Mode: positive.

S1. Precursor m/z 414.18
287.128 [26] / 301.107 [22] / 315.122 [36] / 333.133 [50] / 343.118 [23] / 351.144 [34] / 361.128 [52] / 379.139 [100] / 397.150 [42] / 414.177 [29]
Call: Reads as metal adduct ion. RT 4.1 min.

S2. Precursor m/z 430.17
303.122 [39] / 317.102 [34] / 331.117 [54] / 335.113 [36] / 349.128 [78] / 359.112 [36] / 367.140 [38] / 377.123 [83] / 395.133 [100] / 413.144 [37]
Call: No formula scored well. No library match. RT 4.0 min.

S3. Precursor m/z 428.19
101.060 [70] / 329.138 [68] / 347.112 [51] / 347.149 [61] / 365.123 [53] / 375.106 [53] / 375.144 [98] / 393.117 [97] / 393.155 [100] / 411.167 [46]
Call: By mass alone: 101.060 C5H9O2+. No formula scored well. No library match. RT 4.2 min.

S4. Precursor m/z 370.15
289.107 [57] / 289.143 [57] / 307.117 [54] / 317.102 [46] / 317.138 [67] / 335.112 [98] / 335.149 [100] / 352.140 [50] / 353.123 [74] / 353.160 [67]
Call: No formula scored well. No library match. RT 4.2 min.

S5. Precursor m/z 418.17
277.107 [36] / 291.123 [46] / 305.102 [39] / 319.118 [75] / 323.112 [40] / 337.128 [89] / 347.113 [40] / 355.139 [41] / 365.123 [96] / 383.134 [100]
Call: No formula scored well. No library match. RT 4.0 min.

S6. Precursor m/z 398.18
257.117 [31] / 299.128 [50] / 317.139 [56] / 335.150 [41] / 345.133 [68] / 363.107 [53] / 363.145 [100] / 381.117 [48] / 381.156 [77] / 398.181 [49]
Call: No formula scored well. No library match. RT 4.1 min.

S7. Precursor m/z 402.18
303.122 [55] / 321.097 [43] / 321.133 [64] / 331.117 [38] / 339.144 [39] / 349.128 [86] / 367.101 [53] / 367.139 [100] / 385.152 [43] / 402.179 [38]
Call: Reads as metal adduct ion. RT 4.0 min.

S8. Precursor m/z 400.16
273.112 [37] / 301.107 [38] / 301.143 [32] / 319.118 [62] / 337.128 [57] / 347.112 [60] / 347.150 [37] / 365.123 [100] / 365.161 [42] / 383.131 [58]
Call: No formula scored well. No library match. RT 4.0 min.

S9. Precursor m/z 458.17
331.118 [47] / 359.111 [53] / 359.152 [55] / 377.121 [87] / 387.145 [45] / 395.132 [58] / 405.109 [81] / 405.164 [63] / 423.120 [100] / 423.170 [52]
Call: No formula scored well. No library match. RT 4.1 min.

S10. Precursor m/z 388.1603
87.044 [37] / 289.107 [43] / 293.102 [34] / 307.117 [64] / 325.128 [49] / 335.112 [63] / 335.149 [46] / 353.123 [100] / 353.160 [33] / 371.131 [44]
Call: By mass alone: 87.044 C4H7O2+. No formula scored well. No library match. RT 4.3 min.

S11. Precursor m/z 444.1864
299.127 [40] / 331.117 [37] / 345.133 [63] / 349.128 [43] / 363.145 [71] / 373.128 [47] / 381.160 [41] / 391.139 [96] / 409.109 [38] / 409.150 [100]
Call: No formula scored well. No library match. RT 4.3 min.

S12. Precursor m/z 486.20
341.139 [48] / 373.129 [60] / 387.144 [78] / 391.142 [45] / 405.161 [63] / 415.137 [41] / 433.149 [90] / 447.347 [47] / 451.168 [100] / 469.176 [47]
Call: No formula scored well. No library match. RT 4.2 min.

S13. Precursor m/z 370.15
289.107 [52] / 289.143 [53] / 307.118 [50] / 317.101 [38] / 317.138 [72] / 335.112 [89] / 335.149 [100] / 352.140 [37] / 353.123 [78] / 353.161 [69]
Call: No formula scored well. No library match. RT 4.3 min.

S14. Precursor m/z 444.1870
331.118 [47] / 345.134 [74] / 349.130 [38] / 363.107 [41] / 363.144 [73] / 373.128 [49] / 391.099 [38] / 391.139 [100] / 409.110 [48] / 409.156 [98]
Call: No formula scored well. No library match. RT 4.1 min.

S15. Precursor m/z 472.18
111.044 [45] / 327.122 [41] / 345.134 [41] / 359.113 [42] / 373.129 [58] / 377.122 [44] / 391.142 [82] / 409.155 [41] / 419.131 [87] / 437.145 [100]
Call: By mass alone: 111.044 C6H7O2+. No formula scored well. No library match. RT 4.0 min.

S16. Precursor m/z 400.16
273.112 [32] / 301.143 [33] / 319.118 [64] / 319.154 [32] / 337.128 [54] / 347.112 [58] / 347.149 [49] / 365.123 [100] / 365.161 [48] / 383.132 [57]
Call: No formula scored well. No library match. RT 4.2 min.

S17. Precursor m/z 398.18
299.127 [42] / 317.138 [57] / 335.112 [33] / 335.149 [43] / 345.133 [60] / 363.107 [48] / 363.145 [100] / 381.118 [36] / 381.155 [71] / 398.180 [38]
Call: No formula scored well. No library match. RT 4.2 min.

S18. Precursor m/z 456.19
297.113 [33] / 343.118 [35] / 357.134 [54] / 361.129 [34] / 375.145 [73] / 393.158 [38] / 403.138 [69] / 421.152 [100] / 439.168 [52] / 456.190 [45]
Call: No formula scored well. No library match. RT 4.3 min.

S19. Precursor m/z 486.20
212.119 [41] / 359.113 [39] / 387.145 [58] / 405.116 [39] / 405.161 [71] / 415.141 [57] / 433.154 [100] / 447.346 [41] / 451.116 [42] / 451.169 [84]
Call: No formula scored well. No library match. RT 4.1 min.

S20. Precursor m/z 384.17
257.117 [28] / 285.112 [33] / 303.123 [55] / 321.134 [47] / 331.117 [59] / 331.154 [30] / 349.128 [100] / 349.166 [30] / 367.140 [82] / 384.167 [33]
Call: Reads as metal adduct ion. RT 4.1 min.

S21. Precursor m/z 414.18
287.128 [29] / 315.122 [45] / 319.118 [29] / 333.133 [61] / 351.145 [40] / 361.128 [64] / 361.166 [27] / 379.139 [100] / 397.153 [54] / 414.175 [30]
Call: Reads as metal adduct ion. RT 4.2 min.

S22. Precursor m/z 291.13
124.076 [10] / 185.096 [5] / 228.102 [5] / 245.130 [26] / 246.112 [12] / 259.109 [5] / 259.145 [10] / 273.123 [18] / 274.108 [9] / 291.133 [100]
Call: By mass alone: 124.076 C7H10NO+. No formula scored well. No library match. RT 4.0 min.

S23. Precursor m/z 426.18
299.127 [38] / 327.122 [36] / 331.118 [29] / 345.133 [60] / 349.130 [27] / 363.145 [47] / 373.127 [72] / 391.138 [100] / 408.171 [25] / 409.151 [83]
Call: No formula scored well. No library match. RT 4.2 min.

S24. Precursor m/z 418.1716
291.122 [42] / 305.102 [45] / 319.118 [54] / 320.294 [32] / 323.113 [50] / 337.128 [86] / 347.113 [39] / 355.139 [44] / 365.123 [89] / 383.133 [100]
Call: No formula scored well. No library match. RT 4.1 min.

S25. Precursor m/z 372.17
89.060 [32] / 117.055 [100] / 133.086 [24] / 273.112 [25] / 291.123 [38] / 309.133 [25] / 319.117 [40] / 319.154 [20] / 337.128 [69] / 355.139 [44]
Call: Reads as metal adduct ion. A better scan would help confirm this. RT 4.0 min.

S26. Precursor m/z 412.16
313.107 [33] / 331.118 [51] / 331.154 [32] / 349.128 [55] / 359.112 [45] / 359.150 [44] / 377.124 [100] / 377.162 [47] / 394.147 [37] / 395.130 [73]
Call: No formula scored well. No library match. RT 4.1 min.

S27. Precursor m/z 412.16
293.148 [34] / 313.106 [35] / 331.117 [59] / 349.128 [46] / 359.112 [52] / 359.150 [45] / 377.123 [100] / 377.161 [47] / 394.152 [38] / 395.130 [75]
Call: No formula scored well. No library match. RT 4.0 min.

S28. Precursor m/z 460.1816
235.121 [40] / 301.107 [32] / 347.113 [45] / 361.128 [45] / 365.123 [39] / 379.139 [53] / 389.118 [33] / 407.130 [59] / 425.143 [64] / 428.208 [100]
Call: No formula scored well. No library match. RT 4.2 min.

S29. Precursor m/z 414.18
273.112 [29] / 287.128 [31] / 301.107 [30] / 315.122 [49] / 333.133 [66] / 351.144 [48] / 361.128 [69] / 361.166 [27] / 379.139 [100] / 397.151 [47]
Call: Reads as metal adduct ion. RT 4.3 min.

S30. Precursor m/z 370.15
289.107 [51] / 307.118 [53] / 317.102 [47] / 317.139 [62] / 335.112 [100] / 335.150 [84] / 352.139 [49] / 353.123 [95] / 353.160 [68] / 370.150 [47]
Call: No formula scored well. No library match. RT 4.1 min.

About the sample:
Source given for the study: environmental samples
Acquired on: Q Exactive
Preparation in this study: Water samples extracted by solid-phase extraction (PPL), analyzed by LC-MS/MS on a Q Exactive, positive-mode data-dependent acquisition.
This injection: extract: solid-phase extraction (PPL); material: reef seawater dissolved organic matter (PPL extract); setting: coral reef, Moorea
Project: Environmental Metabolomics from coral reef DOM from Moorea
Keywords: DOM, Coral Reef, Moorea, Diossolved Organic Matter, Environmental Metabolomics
